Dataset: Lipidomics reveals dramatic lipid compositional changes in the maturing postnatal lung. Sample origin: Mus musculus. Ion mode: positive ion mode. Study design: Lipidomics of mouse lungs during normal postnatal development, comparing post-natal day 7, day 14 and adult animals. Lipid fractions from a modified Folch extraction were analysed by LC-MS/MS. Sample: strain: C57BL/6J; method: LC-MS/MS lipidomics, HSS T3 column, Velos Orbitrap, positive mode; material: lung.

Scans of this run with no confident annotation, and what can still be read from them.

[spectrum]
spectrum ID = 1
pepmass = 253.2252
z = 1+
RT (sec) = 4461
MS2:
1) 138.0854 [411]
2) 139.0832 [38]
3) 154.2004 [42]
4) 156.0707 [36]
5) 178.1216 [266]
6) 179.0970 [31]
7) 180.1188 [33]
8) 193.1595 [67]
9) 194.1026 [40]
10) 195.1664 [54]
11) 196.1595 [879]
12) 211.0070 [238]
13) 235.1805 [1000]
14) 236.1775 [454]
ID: Composition C15H29N2O+; not identified further. A better scan would help confirm this. Much of the strong signal is not assigned to this ion.

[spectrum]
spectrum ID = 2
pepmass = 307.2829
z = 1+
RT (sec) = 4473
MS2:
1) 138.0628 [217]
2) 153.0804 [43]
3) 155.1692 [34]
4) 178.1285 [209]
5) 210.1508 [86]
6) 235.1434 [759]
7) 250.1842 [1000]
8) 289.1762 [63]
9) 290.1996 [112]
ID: Composition C18H35N4+; not identified further. A better scan would help confirm this. Much of the strong signal is not assigned to this ion.

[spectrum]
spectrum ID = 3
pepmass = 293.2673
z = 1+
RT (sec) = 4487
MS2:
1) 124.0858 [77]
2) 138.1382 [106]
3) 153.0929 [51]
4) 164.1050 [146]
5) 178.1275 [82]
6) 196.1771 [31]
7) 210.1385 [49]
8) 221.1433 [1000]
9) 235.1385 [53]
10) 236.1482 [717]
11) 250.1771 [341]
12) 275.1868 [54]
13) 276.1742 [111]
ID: Composition C17H33N4+; not identified further. A better scan would help confirm this. Much of the strong signal is not assigned to this ion.

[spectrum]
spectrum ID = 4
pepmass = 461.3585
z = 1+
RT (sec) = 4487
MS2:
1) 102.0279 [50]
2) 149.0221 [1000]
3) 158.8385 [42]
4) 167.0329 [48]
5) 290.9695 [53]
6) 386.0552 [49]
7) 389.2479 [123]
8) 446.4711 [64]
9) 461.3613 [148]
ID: C29H49O4+; most likely C29H48O4 as [M+H]+. No structure assigned. (p = 0.72).
Annotated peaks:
- 461.3613 C29H49O4+ precursor
- 167.0329 C8H7O4+
- 149.0221 C8H5O3+
Ranked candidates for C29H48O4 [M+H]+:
- 1-O-decyl 2-O-undecyl benzene-1,2-dicarboxylate, CCCCCCCCCCCOC(=O)c1ccccc1C(=O)OCCCCCCCCCC: 16%
- 1-O-decyl 2-O-(9-methyldecyl) benzene-1,2-dicarboxylate, CCCCCCCCCCOC(=O)c1ccccc1C(=O)OCCCCCCCCC(C)C: 6%
- 2-O-heptan-2-yl 1-O-tetradecyl benzene-1,2-dicarboxylate, CCCCCCCCCCCCCCOC(=O)c1ccccc1C(=O)OC(C)CCCCC: 6%
- 1-O-hexadecyl 2-O-(3-methylbutyl) benzene-1,2-dicarboxylate, CCCCCCCCCCCCCCCCOC(=O)c1ccccc1C(=O)OCCC(C)C: 5%
- CCCCCCCCCCCCCOC(=O)c1ccccc1C(=O)OC(C)CCCC(C)C: 3%
- not listed: 64%

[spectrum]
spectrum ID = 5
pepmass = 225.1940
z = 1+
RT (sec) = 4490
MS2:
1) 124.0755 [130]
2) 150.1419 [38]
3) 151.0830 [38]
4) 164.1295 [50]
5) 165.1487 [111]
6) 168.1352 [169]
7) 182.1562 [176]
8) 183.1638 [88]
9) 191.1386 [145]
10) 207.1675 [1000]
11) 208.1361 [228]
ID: Composition C13H25N2O+; not identified further. A better scan would help confirm this. Much of the strong signal is not assigned to this ion.

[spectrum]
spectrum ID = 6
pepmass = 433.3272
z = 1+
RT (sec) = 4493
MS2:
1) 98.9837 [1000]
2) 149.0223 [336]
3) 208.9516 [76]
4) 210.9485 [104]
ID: Best ion formula, uncertain: C27H45O4+. Much of the strong signal is not assigned to this ion.

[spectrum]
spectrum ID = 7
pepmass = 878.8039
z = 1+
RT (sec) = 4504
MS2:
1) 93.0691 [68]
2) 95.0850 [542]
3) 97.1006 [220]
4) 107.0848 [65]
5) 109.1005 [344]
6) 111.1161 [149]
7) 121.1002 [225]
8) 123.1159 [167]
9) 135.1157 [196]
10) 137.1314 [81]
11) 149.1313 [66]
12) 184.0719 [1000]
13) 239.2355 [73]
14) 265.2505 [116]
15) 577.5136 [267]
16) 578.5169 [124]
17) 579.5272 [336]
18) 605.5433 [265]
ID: By mass alone: 149.1313 C11H17+, 137.1314 C10H17+, 135.1157 C10H15+, 123.1159 C9H15+, 121.1002 C9H13+, 111.1161 C8H15+, 109.1005 C8H13+, 107.0848 C8H11+, 97.1006 C7H13+, 95.0850 C7H11+, 93.0691 C7H9+.

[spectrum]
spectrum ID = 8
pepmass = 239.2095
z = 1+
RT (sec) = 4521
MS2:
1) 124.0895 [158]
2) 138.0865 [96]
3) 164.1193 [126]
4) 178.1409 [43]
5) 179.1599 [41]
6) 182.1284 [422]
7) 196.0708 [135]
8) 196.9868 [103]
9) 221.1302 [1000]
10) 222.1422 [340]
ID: Composition C14H27N2O+; not identified further. A better scan would help confirm this. Much of the strong signal is not assigned to this ion.
